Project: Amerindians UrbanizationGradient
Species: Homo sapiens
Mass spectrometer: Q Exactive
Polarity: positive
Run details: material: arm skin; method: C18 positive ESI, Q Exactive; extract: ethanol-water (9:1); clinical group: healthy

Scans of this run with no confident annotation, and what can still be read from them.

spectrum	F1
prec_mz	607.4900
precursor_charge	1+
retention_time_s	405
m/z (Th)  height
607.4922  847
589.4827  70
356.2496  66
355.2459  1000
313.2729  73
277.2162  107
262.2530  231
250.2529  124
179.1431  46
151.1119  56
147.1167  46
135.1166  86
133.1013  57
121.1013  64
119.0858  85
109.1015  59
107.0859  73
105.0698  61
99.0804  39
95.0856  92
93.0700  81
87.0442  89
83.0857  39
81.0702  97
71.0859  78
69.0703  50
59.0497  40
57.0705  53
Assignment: Small ions: 135.1166 C10H15+, 119.0858 C9H11+, 107.0859 C8H11+, 95.0856 C7H11+, 93.0700 C7H9+, 87.0442 C4H7O2+, 81.0702 C6H9+, 71.0859 C5H11+. Tentative formulas, best first: C35H68NaO6+ (83% of fragment height). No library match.

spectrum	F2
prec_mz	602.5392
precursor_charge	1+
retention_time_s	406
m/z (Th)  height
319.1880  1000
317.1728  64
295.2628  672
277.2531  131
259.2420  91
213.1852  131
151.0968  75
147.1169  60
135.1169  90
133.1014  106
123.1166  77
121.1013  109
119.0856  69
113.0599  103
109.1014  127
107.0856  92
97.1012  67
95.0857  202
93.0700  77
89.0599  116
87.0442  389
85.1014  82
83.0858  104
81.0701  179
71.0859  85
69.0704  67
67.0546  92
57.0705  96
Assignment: Small ions: 113.0599 C6H9O2+, 109.1014 C8H13+, 95.0857 C7H11+, 89.0599 C4H9O2+, 87.0442 C4H7O2+, 83.0858 C6H11+, 81.0701 C6H9+, 57.0705 C4H9+. No confident formula. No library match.

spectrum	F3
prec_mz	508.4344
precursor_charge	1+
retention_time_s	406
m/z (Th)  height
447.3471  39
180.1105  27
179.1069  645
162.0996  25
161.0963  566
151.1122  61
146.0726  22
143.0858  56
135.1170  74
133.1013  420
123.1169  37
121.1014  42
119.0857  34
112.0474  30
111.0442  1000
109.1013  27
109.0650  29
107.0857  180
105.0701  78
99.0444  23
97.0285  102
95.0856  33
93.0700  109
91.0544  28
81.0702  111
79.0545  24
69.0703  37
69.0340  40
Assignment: Fragment formulas: 179.1069 C11H15O2+, 111.0442 C6H7O2+. Ion C31H58NO4+, likely [M+NH4]+ of C31H54O4; structure open. Confidence 0.84.

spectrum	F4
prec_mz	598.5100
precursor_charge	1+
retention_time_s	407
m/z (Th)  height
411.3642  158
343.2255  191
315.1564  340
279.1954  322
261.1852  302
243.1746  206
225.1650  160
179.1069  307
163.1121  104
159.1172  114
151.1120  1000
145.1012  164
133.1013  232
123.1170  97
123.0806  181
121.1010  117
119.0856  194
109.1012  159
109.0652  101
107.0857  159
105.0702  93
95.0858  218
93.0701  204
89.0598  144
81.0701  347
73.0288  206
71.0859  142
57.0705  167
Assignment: Small ions: 151.1120 C10H15O+, 145.1012 C11H13+, 119.0856 C9H11+, 95.0858 C7H11+, 93.0701 C7H9+, 81.0701 C6H9+, 73.0288 C3H5O2+, 57.0705 C4H9+. No confident formula. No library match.

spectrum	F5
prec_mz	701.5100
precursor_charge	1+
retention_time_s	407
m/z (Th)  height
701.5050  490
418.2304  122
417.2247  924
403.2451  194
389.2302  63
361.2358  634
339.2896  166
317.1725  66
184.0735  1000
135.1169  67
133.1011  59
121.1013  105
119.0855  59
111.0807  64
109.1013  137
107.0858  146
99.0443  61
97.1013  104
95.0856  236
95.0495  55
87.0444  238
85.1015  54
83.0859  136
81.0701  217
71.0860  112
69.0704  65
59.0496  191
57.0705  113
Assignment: Small ions: 109.1013 C8H13+, 107.0858 C8H11+, 95.0856 C7H11+, 87.0444 C4H7O2+, 83.0859 C6H11+, 81.0701 C6H9+, 59.0496 C3H7O+, 57.0705 C4H9+. No confident formula. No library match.

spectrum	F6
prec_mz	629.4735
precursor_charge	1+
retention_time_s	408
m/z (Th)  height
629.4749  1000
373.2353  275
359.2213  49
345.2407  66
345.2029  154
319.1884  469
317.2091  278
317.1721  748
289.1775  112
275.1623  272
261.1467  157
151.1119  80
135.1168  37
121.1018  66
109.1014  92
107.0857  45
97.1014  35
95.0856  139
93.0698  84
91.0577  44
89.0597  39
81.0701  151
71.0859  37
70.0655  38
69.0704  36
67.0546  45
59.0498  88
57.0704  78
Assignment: Best ion formula, uncertain: C37H66NaO6+.

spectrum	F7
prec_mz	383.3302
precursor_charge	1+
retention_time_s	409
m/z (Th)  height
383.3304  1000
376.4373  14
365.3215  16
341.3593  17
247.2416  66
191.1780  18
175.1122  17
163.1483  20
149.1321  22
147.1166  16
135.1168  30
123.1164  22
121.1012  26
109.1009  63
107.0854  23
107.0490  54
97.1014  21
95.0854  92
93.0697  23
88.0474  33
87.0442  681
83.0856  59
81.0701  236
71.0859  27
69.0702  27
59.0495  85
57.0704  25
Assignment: Fragments: 95.0854 C7H11+, 81.0701 C6H9+. The ion is C27H43O+.

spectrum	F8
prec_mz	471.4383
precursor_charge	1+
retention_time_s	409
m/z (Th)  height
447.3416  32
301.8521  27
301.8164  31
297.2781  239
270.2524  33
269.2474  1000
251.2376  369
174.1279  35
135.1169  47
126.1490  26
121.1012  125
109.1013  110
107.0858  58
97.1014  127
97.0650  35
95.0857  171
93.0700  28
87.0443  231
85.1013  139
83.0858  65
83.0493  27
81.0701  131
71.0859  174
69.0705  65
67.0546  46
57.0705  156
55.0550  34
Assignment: Small ions: 109.1013 C8H13+, 97.1014 C7H13+, 95.0857 C7H11+, 87.0443 C4H7O2+, 85.1013 C6H13+, 81.0701 C6H9+, 71.0859 C5H11+, 57.0705 C4H9+. No confident formula. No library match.

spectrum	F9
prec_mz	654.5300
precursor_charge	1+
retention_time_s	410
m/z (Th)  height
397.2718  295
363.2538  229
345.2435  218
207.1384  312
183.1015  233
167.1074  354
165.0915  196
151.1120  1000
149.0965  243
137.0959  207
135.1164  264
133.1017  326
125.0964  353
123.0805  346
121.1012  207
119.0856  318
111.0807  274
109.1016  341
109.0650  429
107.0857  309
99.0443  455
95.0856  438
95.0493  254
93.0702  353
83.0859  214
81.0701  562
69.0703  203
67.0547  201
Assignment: Fragment formulas: 151.1120 C10H15O+, 99.0443 C5H7O2+, 81.0701 C6H9+. Ion C38H72NO7+, likely [M+NH4]+ of C38H68O7; structure open. Confidence 0.80.

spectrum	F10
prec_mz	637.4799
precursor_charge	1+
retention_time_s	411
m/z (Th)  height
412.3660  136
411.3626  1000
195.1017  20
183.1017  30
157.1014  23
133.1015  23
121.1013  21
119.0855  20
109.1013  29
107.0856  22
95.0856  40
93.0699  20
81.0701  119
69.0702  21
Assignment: Small ions: 81.0701 C6H9+. Tentative formulas, best first: C36H65N2O7+ (100% of fragment height). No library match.

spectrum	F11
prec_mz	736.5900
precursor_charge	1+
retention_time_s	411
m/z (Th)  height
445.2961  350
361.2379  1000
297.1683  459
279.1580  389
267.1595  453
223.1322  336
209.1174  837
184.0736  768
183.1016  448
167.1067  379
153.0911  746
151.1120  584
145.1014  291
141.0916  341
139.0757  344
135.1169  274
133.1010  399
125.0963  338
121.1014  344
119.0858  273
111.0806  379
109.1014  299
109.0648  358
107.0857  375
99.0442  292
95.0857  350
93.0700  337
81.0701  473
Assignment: Small ions: 151.1120 C10H15O+, 141.0916 C8H13O2+, 139.0757 C8H11O2+, 111.0806 C7H11O+, 109.0648 C7H9O+, 107.0857 C8H11+, 95.0857 C7H11+, 81.0701 C6H9+. Tentative formulas, best first: C47H78NO5+ (91% of fragment height). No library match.

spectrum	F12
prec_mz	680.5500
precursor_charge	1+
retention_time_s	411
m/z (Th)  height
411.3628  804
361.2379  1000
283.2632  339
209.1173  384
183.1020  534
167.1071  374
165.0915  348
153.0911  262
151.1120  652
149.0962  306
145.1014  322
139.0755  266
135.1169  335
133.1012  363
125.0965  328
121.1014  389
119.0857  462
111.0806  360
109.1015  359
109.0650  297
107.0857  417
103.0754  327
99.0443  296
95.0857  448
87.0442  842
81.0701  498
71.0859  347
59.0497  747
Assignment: Small ions: 167.1071 C10H15O2+, 151.1120 C10H15O+, 119.0857 C9H11+, 107.0857 C8H11+, 95.0857 C7H11+, 87.0442 C4H7O2+, 81.0701 C6H9+, 59.0497 C3H7O+. No confident formula. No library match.

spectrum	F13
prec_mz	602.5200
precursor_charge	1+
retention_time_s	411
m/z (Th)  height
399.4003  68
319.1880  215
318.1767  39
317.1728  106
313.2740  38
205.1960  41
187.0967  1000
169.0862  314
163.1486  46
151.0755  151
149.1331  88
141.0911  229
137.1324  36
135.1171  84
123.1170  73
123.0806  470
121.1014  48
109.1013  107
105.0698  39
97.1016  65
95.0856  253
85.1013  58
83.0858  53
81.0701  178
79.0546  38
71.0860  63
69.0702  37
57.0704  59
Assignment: Small ions: 149.1331 C11H17+, 141.0911 C8H13O2+, 135.1171 C10H15+, 123.1170 C9H15+, 109.1013 C8H13+, 97.1016 C7H13+, 95.0856 C7H11+, 81.0701 C6H9+. No confident formula. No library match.

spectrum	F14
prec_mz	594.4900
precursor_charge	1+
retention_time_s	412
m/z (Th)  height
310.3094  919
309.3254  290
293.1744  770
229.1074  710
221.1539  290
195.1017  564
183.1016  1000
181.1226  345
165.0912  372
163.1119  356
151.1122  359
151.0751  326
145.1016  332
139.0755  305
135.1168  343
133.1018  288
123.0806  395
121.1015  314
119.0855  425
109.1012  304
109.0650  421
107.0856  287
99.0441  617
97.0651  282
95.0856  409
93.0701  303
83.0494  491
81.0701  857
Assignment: Small ions: 163.1119 C11H15O+, 151.1122 C10H15O+, 119.0855 C9H11+, 109.0650 C7H9O+, 99.0441 C5H7O2+, 95.0856 C7H11+, 83.0494 C5H7O+, 81.0701 C6H9+. No confident formula. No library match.

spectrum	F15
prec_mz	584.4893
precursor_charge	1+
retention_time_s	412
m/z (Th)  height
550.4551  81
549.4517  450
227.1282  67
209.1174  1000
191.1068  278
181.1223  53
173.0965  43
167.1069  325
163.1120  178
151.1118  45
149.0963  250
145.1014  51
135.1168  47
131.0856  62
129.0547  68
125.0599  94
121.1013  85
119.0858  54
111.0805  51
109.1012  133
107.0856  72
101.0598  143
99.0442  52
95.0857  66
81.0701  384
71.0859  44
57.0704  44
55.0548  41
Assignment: Mass differences fit H2O + NH3 to 549.4517. Tentative formulas, best first: C34H66NO6+ (96% of fragment height). The first would be C34H62O6 as [M+NH4]+. Under C34H66NO6+: peaks explained: 549.4517 C34H61O5+, 209.1174 C12H17O3+. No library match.

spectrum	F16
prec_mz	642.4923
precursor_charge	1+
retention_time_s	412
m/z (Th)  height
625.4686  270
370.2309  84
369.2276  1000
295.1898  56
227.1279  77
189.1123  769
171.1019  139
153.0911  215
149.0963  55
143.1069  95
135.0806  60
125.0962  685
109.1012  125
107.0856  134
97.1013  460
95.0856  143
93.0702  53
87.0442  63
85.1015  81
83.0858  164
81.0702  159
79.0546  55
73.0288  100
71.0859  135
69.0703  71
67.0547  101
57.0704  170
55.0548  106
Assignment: Best ion formula, uncertain: C36H68NO8+. This ion alone may not settle the call. Confidence 0.66.

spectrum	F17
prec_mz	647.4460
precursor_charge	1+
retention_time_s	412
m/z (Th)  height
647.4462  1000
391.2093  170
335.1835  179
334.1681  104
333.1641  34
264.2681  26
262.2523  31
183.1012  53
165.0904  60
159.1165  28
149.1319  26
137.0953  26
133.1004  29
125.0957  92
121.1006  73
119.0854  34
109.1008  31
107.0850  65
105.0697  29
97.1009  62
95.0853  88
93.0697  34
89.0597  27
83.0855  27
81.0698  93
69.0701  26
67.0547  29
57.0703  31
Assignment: Small ions: 119.0854 C9H11+, 109.1008 C8H13+, 97.1009 C7H13+, 95.0853 C7H11+, 93.0697 C7H9+, 81.0698 C6H9+, 67.0547 C5H7+, 57.0703 C4H9+. No confident formula. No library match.

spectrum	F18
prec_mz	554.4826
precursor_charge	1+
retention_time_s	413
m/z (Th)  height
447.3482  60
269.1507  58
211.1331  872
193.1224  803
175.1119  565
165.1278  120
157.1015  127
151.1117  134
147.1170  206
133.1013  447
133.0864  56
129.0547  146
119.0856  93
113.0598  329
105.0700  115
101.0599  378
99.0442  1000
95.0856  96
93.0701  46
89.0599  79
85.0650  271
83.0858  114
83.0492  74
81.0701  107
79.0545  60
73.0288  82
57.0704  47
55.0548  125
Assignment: Small ions: 157.1015 C12H13+, 151.1117 C10H15O+, 147.1170 C11H15+, 129.0547 C6H9O3+, 113.0598 C6H9O2+, 101.0599 C5H9O2+, 99.0442 C5H7O2+, 85.0650 C5H9O+. No confident formula. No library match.

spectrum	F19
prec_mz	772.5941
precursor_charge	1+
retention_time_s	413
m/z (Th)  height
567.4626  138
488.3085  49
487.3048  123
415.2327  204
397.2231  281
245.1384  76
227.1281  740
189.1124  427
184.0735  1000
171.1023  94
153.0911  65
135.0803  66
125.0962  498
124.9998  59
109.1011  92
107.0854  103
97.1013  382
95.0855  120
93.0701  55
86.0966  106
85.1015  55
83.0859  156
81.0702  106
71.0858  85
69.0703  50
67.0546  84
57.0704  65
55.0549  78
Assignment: Small ions: 171.1023 C9H15O3+, 109.1011 C8H13+, 107.0854 C8H11+, 97.1013 C7H13+, 95.0855 C7H11+, 86.0966 C5H12N+, 83.0859 C6H11+, 81.0702 C6H9+. No confident formula. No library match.
